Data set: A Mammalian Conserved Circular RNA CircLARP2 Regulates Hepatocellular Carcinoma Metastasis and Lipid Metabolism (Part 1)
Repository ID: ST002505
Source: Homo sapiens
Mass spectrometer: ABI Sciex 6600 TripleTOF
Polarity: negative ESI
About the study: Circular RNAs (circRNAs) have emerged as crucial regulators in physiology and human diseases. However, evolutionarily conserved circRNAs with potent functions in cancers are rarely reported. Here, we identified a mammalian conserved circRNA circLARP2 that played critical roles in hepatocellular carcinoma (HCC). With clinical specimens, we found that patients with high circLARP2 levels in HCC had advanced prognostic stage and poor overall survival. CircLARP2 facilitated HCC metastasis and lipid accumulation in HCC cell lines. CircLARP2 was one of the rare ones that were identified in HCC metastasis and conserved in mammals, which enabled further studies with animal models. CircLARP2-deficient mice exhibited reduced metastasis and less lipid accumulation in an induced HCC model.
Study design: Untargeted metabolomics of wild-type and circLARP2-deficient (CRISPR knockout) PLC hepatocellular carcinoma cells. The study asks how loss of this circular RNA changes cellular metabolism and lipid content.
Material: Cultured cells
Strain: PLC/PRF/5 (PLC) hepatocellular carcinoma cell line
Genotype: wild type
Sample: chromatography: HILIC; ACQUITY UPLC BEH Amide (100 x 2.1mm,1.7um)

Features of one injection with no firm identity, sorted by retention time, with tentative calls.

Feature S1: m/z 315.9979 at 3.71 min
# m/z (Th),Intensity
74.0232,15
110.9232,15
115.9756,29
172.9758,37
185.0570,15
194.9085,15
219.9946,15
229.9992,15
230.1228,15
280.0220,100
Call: Mass differences fit HCl to 280.0220.

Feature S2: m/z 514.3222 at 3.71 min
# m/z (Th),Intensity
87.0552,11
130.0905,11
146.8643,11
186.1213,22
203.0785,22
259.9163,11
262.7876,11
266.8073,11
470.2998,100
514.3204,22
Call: Low-mass fragments fit 87.0552 C3H7N2O-.

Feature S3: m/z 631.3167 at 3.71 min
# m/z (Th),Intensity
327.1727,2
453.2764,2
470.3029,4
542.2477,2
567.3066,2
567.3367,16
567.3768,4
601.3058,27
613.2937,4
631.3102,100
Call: Mass differences fit CH2O to 601.3058. Candidate ion formulas, none certain: C33H48N2O8P- (79% of fragment height). Top candidate: [M-H]- of C33H49N2O8P. Under C33H48N2O8P-: main product ions: 601.3058 C32H46N2O7P-, 542.2477 C33H37NO4P-.

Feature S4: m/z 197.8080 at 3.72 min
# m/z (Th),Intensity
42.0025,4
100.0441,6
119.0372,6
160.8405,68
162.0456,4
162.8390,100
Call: Likely inorganic or metal-containing ion. (p = 0.65) The spectrum may be mixed.

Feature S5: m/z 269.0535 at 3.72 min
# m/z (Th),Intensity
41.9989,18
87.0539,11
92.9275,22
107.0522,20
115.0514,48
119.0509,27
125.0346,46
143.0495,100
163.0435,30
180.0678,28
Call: Ion C8H14ClN2O6-, likely [M+Cl]- of C8H14N2O6; structure open. A better scan would help confirm this. (p = 0.85).
Possible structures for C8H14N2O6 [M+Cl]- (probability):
- O=CNCC(=O)NC1OC(CO)C(O)C1O (0.20)
- O=CNCC(=O)NC1OCC(O)C(O)C1O (in silico) (0.08)
- NC(=O)CN(C=O)C1OC(CO)C(O)C1O (0.04)
- none of these (0.68)
Peak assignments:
- 125.0346: C5H5N2O2- (C3H9ClO4 lost)
- 119.0509: C8H7O- (H7ClN2O5 lost)
- 115.0514: C4H7N2O2- (C4H7ClO4 lost)
- 41.9989: CNO-

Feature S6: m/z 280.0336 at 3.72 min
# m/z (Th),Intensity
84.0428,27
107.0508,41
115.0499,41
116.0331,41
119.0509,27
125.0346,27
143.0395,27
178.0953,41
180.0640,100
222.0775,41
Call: Unassigned.

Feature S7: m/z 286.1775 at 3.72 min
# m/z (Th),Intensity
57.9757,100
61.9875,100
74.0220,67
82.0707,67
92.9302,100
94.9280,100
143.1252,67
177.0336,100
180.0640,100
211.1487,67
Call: Ion formula probably C13H24N3O4-. This spectrum alone may not be enough to confirm it. Some main peaks are unassigned, so the spectrum may be mixed.

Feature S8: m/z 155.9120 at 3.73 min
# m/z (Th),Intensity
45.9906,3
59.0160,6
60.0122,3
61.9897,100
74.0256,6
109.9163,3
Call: Likely inorganic or metal-containing ion. A better scan would help confirm this. (p = 0.72) The spectrum may be mixed.

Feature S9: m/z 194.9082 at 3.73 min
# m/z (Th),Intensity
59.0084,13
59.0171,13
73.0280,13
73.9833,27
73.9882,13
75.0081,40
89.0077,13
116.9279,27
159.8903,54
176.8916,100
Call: Likely inorganic or metal-containing ion. A better scan would help confirm this. (p = 0.71)

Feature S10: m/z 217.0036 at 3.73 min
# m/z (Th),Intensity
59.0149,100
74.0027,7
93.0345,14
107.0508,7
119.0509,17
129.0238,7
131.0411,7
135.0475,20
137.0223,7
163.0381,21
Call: Low-mass fragments fit 59.0149 C2H3O2-. Candidate ion formulas, none certain: C5H5N4O4S- (32% of fragment height).

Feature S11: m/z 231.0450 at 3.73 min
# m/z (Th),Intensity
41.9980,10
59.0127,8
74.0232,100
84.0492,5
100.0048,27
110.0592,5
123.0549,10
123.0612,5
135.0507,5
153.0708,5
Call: Low-mass fragments fit 100.0048 C3H2NO3-, 59.0127 C2H3O2-.

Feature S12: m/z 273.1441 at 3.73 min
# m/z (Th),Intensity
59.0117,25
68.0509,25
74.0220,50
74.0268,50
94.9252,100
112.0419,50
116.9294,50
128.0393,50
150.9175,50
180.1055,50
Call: Low-mass fragments fit 68.0509 C4H6N-.

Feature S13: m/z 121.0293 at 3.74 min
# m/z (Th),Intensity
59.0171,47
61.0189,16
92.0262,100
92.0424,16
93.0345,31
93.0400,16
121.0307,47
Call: [M-H]- of C7H6O2; a weak lead is 4-hydroxybenzaldehyde, O=Cc1ccc(O)cc1 or something close to it. A better scan would help confirm this. (p = 0.52).
Possible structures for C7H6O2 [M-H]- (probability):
- 4-hydroxybenzaldehyde, O=Cc1ccc(O)cc1 (0.42)
- 3-Hydroxybenzaldehyde, O=Cc1cccc(O)c1 (0.10)
- 2-Hydroxybenzaldehyde, O=Cc1ccccc1O (0.09)
- none of these (0.39)
Peak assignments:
- 121.0307: C7H5O2- (precursor)
- 93.0345: C6H5O- (CO lost)
- 92.0262: C6H4O-•

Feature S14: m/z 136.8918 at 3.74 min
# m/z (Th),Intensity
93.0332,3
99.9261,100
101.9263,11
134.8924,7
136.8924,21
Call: Likely inorganic or metal-containing ion. (p = 0.80)

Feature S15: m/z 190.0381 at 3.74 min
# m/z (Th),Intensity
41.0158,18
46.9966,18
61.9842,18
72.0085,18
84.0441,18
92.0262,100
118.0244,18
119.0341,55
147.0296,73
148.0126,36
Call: Ion formula probably C7H4N5O2-. Some main peaks are unassigned, so the spectrum may be mixed.

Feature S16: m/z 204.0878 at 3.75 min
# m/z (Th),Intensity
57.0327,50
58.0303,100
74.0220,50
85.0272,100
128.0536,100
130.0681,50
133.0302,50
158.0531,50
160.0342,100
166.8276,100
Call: Ion formula probably C8H14NO5-. Some main peaks are unassigned, so the spectrum may be mixed.

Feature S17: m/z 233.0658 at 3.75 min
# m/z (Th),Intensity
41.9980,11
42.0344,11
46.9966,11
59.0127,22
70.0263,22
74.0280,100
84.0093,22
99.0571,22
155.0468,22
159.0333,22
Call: Low-mass fragments fit 99.0571 C4H7N2O-, 84.0093 C3H2NO2-, 59.0127 C2H3O2-, 42.0344 C2H4N-.

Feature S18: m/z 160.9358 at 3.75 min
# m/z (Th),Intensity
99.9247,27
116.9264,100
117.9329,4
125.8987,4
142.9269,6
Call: Likely inorganic or metal-containing ion. (p = 0.80) The spectrum may be mixed.

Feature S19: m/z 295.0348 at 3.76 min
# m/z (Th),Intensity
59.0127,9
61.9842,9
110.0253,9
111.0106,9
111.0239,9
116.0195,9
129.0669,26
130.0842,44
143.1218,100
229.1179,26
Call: Low-mass fragments fit 110.0253 C5H4NO2-, 59.0127 C2H3O2-.

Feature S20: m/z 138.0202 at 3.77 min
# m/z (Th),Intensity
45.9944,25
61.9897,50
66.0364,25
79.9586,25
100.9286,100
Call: Ion formula probably C6H4NO3-. Some main peaks are unassigned, so the spectrum may be mixed. The spectrum may be mixed.

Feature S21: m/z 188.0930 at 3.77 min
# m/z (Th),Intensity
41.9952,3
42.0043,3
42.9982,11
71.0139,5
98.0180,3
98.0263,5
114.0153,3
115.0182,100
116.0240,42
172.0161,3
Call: Ion formula probably C8H14NO4-. A better scan would help confirm this. Some main peaks are unassigned, so the spectrum may be mixed.

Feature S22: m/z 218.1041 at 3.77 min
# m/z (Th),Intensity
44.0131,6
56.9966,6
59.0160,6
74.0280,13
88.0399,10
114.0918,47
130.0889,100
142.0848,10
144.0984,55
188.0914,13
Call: Ion C9H16NO5-, likely [M-H]- of C9H17NO5; structure open. Some main peaks are unassigned, so the spectrum may be mixed.

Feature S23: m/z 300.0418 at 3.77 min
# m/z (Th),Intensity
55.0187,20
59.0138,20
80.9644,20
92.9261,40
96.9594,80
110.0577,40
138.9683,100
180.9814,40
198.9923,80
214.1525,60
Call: Ion C8H14NO9S-, likely [M-H]- of C8H15NO9S; structure open.

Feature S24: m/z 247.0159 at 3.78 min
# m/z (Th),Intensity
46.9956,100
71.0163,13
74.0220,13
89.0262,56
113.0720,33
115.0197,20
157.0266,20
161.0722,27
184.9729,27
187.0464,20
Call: No annotation. The spectrum may be mixed.

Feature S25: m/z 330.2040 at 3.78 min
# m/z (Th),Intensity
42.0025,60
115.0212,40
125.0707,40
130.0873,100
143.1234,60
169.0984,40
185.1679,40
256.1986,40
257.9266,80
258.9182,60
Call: Ion C15H28N3O5-, likely [M-H]- of C15H29N3O5; structure open. Some main peaks are unassigned, so the spectrum may be mixed.

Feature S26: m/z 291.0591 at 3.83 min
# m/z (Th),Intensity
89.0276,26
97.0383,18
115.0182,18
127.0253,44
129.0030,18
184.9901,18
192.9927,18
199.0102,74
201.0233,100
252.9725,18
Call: Candidate ion formulas, none certain: C9H15N4O3S2- (52% of fragment height).

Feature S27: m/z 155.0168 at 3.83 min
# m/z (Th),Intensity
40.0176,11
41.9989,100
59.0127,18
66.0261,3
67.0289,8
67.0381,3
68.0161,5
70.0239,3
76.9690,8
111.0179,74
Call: No confident match or formula. The spectrum may be mixed.

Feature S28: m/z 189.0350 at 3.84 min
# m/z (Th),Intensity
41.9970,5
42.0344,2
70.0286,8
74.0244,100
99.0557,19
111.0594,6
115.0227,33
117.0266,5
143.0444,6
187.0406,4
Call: Candidate ion formulas, none certain: C6H9N2O3S- (64% of fragment height). Top candidate: [M-H]- of C6H10N2O3S. Under C6H9N2O3S-: main product ions: 115.0227 C5H7OS-, 99.0557 C4H7N2O-, 74.0244 C2H4NO2-, 70.0286 C3H4NO-.

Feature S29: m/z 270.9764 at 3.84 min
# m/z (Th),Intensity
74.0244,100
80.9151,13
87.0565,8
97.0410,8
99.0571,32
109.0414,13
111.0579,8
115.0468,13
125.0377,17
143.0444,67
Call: No confident match or formula.

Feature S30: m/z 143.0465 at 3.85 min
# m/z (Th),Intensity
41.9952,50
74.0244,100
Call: Ion formula probably C5H7N2O3-. Possibly formed in the source. (p = 0.56).
Peak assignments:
- 74.0244: C2H4NO2- (C3H3NO lost)

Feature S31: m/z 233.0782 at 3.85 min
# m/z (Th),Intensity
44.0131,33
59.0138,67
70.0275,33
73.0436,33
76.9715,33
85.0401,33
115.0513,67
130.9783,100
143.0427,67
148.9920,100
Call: Ion formula probably C8H13N2O6-. This spectrum alone may not be enough to confirm it.

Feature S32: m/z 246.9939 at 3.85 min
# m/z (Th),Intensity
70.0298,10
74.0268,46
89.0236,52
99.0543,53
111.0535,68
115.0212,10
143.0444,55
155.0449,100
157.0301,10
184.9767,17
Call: Unassigned.

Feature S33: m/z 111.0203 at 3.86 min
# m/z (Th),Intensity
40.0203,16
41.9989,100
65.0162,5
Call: Ion formula probably C4H3N2O2-. (p = 0.52).
Peak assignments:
- 41.9989: CNO- (C3H3NO lost)
- 40.0203: C2H2N- (C2HNO2 lost)

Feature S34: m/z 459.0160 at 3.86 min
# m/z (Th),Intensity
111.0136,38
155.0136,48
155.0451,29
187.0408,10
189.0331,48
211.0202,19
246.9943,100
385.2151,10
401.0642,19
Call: Candidate ion formulas, none certain: C16H15N2O10S2- (85% of fragment height).
